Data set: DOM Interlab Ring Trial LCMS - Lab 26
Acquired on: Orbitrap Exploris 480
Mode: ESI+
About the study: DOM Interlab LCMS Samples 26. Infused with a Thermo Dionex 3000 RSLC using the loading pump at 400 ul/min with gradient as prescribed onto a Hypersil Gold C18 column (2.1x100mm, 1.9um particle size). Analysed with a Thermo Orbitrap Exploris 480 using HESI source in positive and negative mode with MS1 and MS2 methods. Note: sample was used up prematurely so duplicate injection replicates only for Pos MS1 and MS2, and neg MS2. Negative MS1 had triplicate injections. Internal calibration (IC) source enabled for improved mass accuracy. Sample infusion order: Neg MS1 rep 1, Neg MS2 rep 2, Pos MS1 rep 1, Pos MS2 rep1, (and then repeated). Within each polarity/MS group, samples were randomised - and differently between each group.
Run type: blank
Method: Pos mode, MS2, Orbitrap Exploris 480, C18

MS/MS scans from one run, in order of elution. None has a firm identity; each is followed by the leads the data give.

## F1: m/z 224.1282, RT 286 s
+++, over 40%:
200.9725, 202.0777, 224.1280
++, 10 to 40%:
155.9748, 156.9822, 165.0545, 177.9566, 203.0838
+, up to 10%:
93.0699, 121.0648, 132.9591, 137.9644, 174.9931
Ion formula probably C12H18NO3+. Another ion of the same compound would help confirm this. Some main peaks are unassigned, so the spectrum may be mixed.

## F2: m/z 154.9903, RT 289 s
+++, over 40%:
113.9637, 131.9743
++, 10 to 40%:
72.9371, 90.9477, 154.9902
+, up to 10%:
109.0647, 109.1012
Likely inorganic or metal-containing ion. Estimated probability 0.80.

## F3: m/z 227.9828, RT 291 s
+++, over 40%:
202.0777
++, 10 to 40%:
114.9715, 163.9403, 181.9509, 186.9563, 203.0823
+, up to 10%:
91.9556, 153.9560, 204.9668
Likely inorganic or metal-containing ion. Estimated probability 0.80.

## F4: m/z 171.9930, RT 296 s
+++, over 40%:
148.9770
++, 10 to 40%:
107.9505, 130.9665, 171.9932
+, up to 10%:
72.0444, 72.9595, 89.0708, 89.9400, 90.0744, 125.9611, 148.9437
Likely inorganic or metal-containing ion. Estimated probability 0.80.

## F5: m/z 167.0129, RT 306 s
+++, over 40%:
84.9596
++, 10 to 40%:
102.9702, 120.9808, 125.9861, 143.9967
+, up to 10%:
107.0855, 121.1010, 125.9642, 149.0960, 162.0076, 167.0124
Likely inorganic or metal-containing ion. A better scan would help confirm this. Estimated probability 0.78.

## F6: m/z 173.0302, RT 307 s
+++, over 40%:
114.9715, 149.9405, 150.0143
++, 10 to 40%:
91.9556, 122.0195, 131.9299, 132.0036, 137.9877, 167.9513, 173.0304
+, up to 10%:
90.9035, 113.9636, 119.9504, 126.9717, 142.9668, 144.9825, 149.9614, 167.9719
Likely inorganic or metal-containing ion. Estimated probability 0.80.

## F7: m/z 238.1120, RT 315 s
+++, over 40%:
238.1121 [precursor]
++, 10 to 40%:
148.0870 [C8H10N3+ loss of C2H6N2S], 202.0777
+, up to 10%:
58.0650 [C3H8N+], 83.0604 [C4H7N2+], 108.0556 [C5H6N3+], 123.0918, 131.0638 [C5H11N2S+], 156.0588 [C6H10N3S+ loss of C4H6N2], 165.1133 [C8H13N4+ loss of C2H3NS], 203.0847, 210.0808 [C8H12N5S+ loss of C2H4], 214.9238
[M+H]+ of C10H15N5S; a weak lead is CSc1nc(NC2CC2)nc(NC2CC2)n1 or something close to it. Estimated probability 0.52.
Possible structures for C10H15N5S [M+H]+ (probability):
- CSc1nc(NC2CC2)nc(NC2CC2)n1: 41%
- C=CCNc1nc(NCC=C)nc(SC)n1: 12%
- something else: 47%

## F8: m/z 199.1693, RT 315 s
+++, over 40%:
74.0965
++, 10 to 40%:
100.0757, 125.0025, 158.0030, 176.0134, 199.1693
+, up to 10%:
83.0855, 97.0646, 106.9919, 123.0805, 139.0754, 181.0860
Likely formula C12H22O2 ([M+H]+, ion C12H23O2+). Some main peaks are unassigned, so the spectrum may be mixed.

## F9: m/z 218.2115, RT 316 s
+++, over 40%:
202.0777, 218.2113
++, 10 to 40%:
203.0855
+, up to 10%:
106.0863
Ion formula probably C12H28NO2+. Some main peaks are unassigned, so the spectrum may be mixed.

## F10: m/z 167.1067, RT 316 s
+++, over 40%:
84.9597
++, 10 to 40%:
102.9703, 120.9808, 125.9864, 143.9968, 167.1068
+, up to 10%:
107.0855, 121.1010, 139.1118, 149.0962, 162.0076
Ion formula probably C10H15O2+. Some main peaks are unassigned, so the spectrum may be mixed.

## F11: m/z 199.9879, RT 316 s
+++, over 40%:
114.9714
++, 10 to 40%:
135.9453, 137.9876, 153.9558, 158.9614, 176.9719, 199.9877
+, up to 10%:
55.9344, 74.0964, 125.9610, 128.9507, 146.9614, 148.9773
Likely inorganic or metal-containing ion. Estimated probability 0.80.

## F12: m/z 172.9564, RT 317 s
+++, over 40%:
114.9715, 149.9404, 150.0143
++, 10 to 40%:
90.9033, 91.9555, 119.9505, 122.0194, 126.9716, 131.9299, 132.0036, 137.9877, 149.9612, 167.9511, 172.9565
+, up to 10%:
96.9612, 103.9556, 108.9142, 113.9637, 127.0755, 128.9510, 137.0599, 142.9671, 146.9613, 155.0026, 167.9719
Likely inorganic or metal-containing ion. Estimated probability 0.80.

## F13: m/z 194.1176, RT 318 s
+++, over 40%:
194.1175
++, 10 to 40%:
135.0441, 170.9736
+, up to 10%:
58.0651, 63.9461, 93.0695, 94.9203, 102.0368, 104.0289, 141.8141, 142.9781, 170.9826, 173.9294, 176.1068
Likely formula C11H15NO2 ([M+H]+, ion C11H16NO2+).

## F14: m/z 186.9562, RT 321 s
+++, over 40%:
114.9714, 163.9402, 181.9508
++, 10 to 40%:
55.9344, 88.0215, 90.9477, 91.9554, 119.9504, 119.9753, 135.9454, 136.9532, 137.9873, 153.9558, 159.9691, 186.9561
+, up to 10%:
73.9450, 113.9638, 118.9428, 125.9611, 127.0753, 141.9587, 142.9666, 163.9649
Likely inorganic or metal-containing ion. Estimated probability 0.80.

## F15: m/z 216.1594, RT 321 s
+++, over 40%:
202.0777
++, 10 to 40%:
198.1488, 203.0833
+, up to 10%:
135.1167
Composition C11H22NO3+; not identified further. Another ion of the same compound would help confirm this. Some main peaks are unassigned, so the spectrum may be mixed.

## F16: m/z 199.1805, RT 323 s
+++, over 40%:
74.0964 [C4H12N+], 199.1805 [precursor]
++, 10 to 40%:
100.0756 [C5H10NO+ loss of C6H13N], 125.0025, 158.0029, 176.0133
+, up to 10%:
83.0854 [C6H11+], 106.9920, 135.0804, 139.0753, 181.0860
[M+H]+ of C11H22N2O; a weak lead is 3-cyclohexyl-1,1-diethylurea, CCN(CC)C(=O)NC1CCCCC1 or something close to it. Estimated probability 0.50.
Possible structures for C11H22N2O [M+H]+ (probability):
- 3-cyclohexyl-1,1-diethylurea, CCN(CC)C(=O)NC1CCCCC1: 47%
- something else: 53%
